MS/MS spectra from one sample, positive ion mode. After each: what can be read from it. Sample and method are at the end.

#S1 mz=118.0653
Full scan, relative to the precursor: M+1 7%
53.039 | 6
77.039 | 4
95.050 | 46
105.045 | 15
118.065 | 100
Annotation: Ion formula probably C8H8N+. Elutes at 20.6 min. CE 35.

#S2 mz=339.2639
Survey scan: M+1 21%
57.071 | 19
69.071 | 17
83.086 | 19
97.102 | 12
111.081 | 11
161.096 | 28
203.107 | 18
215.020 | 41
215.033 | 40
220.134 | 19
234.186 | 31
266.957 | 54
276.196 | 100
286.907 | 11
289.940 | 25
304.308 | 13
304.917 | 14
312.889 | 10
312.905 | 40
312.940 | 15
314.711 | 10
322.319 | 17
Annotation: Small ions: 111.081 C7H11O+, 97.102 C7H13+, 83.086 C6H11+. No confident formula. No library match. Elutes at 20.5 min. CE 35.

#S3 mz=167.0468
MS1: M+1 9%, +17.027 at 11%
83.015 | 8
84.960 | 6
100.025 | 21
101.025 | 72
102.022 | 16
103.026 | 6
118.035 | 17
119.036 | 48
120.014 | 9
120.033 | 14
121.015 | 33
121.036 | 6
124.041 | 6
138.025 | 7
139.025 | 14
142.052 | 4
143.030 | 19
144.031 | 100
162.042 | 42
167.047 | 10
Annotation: No confident formula. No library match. Elutes at 20.7 min. CE 35.

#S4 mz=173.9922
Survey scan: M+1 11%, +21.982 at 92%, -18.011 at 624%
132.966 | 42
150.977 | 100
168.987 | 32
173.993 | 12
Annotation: Likely inorganic or metal-containing ion. Elutes at 20.7 min. CE 35.

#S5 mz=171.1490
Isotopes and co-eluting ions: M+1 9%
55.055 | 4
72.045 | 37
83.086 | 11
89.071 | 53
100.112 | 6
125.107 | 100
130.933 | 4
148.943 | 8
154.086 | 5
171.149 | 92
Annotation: Mass differences fit C2H6O to 125.107. Ion C9H19N2O+, likely [M+H]+ of C9H18N2O; structure open. This scan alone may not settle the call. Elutes at 20.7 min. CE 35.

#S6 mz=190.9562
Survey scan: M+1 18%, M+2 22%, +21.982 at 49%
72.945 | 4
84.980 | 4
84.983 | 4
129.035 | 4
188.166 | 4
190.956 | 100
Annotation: Likely inorganic or metal-containing ion. Elutes at 20.6 min. CE 35.

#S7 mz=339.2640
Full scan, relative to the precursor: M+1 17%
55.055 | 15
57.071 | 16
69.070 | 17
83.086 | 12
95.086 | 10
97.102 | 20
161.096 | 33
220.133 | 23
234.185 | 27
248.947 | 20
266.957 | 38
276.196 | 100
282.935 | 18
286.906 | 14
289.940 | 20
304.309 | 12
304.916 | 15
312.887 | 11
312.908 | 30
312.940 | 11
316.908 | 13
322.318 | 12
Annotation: Small ions: 97.102 C7H13+, 95.086 C7H11+, 83.086 C6H11+, 69.070 C5H9+. No confident formula. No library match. Elutes at 20.7 min. CE 35.

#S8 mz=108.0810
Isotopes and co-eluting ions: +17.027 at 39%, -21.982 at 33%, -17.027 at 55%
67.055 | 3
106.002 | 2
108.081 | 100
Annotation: The ion is C7H10N+. This scan alone may not settle the call. Elutes at 20.7 min. CE 35.

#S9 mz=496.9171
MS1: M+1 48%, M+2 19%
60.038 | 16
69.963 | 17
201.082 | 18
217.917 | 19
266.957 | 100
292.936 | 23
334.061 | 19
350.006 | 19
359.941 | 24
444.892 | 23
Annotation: Likely inorganic or metal-containing ion. Elutes at 20.7 min. CE 35.

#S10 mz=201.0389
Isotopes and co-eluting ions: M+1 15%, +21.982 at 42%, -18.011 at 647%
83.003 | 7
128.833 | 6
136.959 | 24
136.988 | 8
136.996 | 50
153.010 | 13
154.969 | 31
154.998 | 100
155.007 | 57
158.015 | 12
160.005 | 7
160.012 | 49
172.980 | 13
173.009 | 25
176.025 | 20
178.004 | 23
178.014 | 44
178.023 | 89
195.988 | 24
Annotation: Mass differences fit C2H4 to 173.009, C2H6O to 154.998. Small ions: 173.009 C6H5O6+. No confident formula. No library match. Elutes at 20.6 min. CE 35.

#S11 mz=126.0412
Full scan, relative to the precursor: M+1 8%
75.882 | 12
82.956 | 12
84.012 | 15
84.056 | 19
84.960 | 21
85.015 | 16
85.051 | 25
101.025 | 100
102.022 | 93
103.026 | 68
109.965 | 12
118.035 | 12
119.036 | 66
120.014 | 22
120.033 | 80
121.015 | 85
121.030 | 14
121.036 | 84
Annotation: No confident formula. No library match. Elutes at 20.6 min. CE 35.

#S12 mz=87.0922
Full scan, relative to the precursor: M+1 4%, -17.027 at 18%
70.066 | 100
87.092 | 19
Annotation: Mass differences fit NH3 to 70.066. Ion C4H11N2+, likely [M+H]+ of C4H10N2; structure open. Elutes at 20.7 min. CE 35.

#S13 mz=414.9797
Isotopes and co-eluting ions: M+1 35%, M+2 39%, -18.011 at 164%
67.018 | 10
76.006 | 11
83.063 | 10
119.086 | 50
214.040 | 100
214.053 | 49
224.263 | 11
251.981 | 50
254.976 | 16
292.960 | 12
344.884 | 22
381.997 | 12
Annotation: Small ions: 119.086 C9H11+, 67.018 C4H3O+. No confident formula. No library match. Elutes at 20.6 min. CE 35.

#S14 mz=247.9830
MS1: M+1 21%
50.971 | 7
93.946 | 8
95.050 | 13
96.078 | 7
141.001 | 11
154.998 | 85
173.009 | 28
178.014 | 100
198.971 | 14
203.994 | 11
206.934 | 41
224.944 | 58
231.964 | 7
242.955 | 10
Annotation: Mass differences fit CO2 to 203.994. Small ions: 173.009 C6H5O6+. No confident formula. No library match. Elutes at 20.7 min. CE 35.

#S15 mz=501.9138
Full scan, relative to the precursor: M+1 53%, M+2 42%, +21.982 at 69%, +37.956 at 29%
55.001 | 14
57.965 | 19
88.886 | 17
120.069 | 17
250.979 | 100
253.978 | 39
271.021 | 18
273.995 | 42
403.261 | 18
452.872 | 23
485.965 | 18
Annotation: Likely inorganic or metal-containing ion. This scan alone may not settle the call. Elutes at 20.6 min. CE 35.

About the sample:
Instrument: Q Exactive
Preparation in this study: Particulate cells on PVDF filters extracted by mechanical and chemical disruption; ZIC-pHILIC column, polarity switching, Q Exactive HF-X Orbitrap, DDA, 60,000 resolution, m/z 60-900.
Setting: Puget Sound seawater, 8 m depth, summer
Latitude and longitude as deposited: 48.15 N, 123.01 W
Dose: 90 nM
Time: 96 hours
Method: HILIC positive mode DDA
Treatment: 13C7,15N-labelled homarine
Material: marine particulate matter on filter
Project: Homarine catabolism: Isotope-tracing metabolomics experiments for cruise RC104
